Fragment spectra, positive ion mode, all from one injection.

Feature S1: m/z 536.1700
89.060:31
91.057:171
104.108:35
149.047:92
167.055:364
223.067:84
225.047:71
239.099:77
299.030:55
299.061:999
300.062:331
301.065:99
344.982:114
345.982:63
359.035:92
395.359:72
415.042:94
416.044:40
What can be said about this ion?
Reads as siloxane background ion. Eluted at 363 s.

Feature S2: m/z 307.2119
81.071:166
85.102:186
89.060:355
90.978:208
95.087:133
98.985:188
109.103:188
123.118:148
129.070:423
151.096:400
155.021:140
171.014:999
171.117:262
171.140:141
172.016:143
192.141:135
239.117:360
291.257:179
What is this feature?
Low-mass fragments fit 123.118 C9H15+, 109.103 C8H13+, 95.087 C7H11+, 89.060 C4H9O2+, 85.102 C6H13+, 81.071 C6H9+. Eluted at 355 s.

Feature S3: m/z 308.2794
83.086:26
85.101:240 [C6H13+]
86.105:26
89.060:999
90.064:40
107.070:76 [C4H11O3+]
109.101:38
123.118:25
133.086:308
134.091:27
151.097:732 [C6H15O4+]
152.102:57
171.016:27
229.216:33
291.253:295 [C16H35O4+]
292.256:62
Identity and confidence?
[M+NH4]+ of C16H34O4; a weak lead is 2-[2-(2-decoxyethoxy)ethoxy]ethanol, CCCCCCCCCCOCCOCCOCCO or something close to it. Class: Organooxygen compounds. Eluted at 364 s.
Possible structures for C16H34O4 [M+NH4]+ (probability): 2-[2-(2-decoxyethoxy)ethoxy]ethanol, CCCCCCCCCCOCCOCCOCCO (0.56) | 2-[2-[2-(8-methylnonoxy)ethoxy]ethoxy]ethanol, CC(C)CCCCCCCOCCOCCOCCO (0.11) | something else (0.33)

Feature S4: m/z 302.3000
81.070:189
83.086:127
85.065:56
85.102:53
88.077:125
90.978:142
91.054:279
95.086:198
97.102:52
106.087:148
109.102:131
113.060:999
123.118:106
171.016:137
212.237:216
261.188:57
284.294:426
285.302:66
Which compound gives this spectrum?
Low-mass fragments fit 97.102 C7H13+, 88.077 C4H10NO+, 85.102 C6H13+, 83.086 C6H11+. Eluted at 353 s.

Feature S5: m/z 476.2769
81.070:376 [C6H9+]
89.061:290 [C4H9O2+]
91.055:347 [C7H7+]
93.071:297 [C7H9+]
95.087:346 [C7H11+]
98.984:999 [H4O4P+]
105.070:382 [C8H9+]
119.086:715 [C9H11+]
121.101:399 [C9H13+]
131.086:379 [C10H11+]
133.101:391 [C10H13+]
147.119:335
173.023:349
189.167:329
203.182:422
269.226:514 [C20H29+]
287.237:721 [C20H31O+]
361.274:827
Annotation?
Best ion formula, uncertain: C23H43NO7P+. Another ion of the same compound would help confirm this. Eluted at 359 s.

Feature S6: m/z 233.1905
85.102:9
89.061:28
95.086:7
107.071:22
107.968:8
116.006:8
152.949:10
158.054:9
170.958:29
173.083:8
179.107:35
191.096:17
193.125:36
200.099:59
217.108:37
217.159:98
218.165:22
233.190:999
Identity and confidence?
Best ion formula, uncertain: C16H25O+. Another ion of the same compound would help confirm this. Eluted at 341 s.

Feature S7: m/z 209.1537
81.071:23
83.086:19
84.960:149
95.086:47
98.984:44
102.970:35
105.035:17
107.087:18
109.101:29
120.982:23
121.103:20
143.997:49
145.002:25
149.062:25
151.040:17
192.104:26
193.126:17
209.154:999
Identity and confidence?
Ion C13H21O2+, likely [M+H]+ of C13H20O2; structure open. Eluted at 362 s.

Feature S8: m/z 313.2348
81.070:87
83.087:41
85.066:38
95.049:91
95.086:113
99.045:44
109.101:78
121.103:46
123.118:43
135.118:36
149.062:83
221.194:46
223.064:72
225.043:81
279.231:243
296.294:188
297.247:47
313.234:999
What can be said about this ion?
Best ion formula, uncertain: C18H33O4+. Another ion of the same compound would help confirm this. Eluted at 365 s.

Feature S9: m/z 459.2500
81.070:92 [C6H9+]
89.060:136 [C4H9O2+]
91.055:65 [C7H7+]
93.071:74 [C7H9+]
95.086:74 [C7H11+]
98.984:142 [H4O4P+]
105.071:58 [C8H9+]
107.086:90 [C8H11+]
119.086:999 [C9H11+]
129.056:70 [C6H9O3+]
133.087:71 [C6H13O3+]
133.103:73 [C10H13+]
135.081:224 [C9H11O+]
147.119:128
203.183:80
269.226:113 [C20H29+]
287.236:166 [C20H31O+]
361.274:103 [C23H37O3+]
Identity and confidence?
Probably LPA 20:4, C23H39O7P, as [M+H]+. Eluted at 359 s.

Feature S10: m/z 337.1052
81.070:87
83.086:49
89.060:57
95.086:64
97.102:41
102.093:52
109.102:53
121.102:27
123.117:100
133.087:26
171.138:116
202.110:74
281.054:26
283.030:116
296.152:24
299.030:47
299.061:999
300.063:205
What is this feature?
Low-mass fragments fit 109.102 C8H13+, 95.086 C7H11+, 89.060 C4H9O2+. Eluted at 341 s.

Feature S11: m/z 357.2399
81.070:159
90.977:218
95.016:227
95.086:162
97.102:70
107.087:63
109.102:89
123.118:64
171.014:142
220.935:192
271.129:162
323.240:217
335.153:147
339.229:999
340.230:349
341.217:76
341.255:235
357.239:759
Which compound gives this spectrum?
Precursor loses H2O to 339.229. Low-mass fragments fit 123.118 C9H15+, 109.102 C8H13+, 107.087 C8H11+, 97.102 C7H13+. Eluted at 347 s.

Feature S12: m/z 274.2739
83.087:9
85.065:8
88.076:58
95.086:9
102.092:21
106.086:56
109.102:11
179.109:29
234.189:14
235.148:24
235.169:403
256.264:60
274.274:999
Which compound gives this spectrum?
The ion is C16H36NO2+. Eluted at 369 s.

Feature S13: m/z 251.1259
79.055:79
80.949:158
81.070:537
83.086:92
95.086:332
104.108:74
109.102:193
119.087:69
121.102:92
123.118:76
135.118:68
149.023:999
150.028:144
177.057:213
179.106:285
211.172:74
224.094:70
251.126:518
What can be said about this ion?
Best ion formula, uncertain: C12H20NaO4+. This spectrum alone may not be enough to confirm it. Eluted at 351 s.

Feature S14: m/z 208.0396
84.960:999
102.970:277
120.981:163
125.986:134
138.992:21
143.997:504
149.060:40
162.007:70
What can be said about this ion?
Probably not a sample metabolite as such: calcium adduct ion, CaC7H10N3O2+. Eluted at 344 s.

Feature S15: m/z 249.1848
79.055:40 [C6H7+]
81.070:118 [C6H9+]
95.087:24 [C7H11+]
109.102:20
124.088:31
133.065:42 [C9H9O+]
137.060:63 [C8H9O2+]
161.098:26
170.059:20
193.098:18
193.122:589 [C12H17O2+]
194.126:89
209.156:19
249.185:999 [precursor]
Best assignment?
Ion C16H25O2+, likely [M+H]+ of C16H24O2; structure open. Eluted at 366 s.
Possible structures for C16H24O2 [M+H]+ (probability): 3',5'-Bis(tert-butyl)-4'-hydroxyacetophenone, CC(=O)c1cc(C(C)(C)C)c(O)c(C(C)(C)C)c1 (0.35) | something else (0.65)

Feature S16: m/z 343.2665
77.006:129 [C2H5OS+]
81.070:389 [C6H9+]
83.086:133 [C6H11+]
89.060:101
95.016:999 [C2H7O2S+]
95.086:323 [C7H11+]
97.101:148 [C7H13+]
105.034:139
109.101:172 [C8H13+]
111.117:64 [C8H15+]
117.038:53 [C5H9OS+]
123.117:88 [C9H15+]
133.086:80
301.223:50
325.256:182 [C20H37OS+]
327.077:234
327.207:54
327.271:275
Which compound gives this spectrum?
Ion C20H39O2S+, likely [M+H]+ of C20H38O2S; structure open. Eluted at 364 s.

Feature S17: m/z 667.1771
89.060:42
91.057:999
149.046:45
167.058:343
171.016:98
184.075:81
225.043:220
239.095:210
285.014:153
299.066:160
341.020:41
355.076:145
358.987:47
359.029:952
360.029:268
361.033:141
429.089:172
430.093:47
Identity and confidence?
Reads as siloxane background ion. Eluted at 363 s.

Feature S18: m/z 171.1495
81.071:24
83.086:108 [C6H11+]
88.953:75
89.071:657 [C3H9N2O+]
90.075:27
93.071:21
95.086:29 [C7H11+]
106.964:26
107.086:20
109.101:83 [C8H13+]
111.081:24
122.019:74
130.051:22
132.005:32
135.118:24
148.978:48
150.014:152
171.149:999 [precursor]
Identity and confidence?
Best ion formula, uncertain: C9H19N2O+. Eluted at 369 s.

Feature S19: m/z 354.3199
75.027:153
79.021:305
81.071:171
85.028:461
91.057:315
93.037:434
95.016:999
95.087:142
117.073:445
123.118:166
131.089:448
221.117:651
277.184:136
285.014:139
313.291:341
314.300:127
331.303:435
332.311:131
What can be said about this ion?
Low-mass fragments fit 123.118 C9H15+, 95.087 C7H11+, 81.071 C6H9+. Eluted at 359 s.

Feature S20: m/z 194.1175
89.060:258
93.071:17
95.049:60 [C6H7O+]
95.086:24 [C7H11+]
107.049:29 [C7H7O+]
107.071:26
113.964:68
131.974:43
133.086:77
135.044:456 [C8H7O2+]
136.049:51
137.060:28 [C8H9O2+]
138.068:23
139.112:79 [C9H15O+]
149.060:40 [C9H9O2+]
167.070:98
177.166:17
194.117:999 [precursor]
Annotation?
Best ion formula, uncertain: C11H16NO2+. Eluted at 366 s.

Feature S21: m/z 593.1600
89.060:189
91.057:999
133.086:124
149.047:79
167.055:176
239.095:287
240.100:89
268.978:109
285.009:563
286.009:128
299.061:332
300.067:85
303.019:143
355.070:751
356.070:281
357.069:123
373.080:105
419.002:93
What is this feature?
Reads as siloxane background ion. Eluted at 356 s.

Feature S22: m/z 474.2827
89.061:145
95.086:51 [C7H11+]
98.985:120
105.071:52 [C8H9+]
107.087:55 [C8H11+]
119.086:999 [C9H11+]
120.090:137
129.056:72 [C6H9O3+]
133.101:962 [C10H13+]
135.080:284 [C9H11O+]
147.067:54 [C6H11O4+]
149.096:300 [C10H13O+]
323.162:42
405.115:54
405.161:330
423.177:44
429.235:59
430.238:42
What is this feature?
Best ion formula, uncertain: C27H40NO6+. Eluted at 347 s.

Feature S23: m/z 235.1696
81.071:13 [C6H9+]
87.045:13 [C4H7O2+]
95.086:45 [C7H11+]
109.102:32 [C8H13+]
116.006:13
121.102:14 [C9H13+]
158.054:30
170.960:30
172.980:31
177.055:52
177.093:32
179.107:201 [C11H15O2+]
180.113:32
191.096:15
193.124:28 [C12H17O2+]
200.102:54
217.196:14
235.169:999 [precursor]
Identity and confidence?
Best ion formula, uncertain: C15H23O2+. Eluted at 371 s.

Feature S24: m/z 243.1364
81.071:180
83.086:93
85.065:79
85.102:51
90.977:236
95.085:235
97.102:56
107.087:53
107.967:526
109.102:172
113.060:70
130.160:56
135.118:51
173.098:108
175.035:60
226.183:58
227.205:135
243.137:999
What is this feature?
Best ion formula, uncertain: C11H19N2O4+. This spectrum alone may not be enough to confirm it. Eluted at 357 s.

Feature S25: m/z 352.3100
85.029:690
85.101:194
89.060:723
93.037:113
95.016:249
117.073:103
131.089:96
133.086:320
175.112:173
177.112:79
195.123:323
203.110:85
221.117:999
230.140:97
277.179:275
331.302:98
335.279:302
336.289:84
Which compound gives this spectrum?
Low-mass fragments fit 89.060 C4H9O2+, 85.101 C6H13+. Eluted at 364 s.

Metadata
Acquired on: Q Exactive
Sample metadata: run type: blank
Title: hair follicles propimycin detection
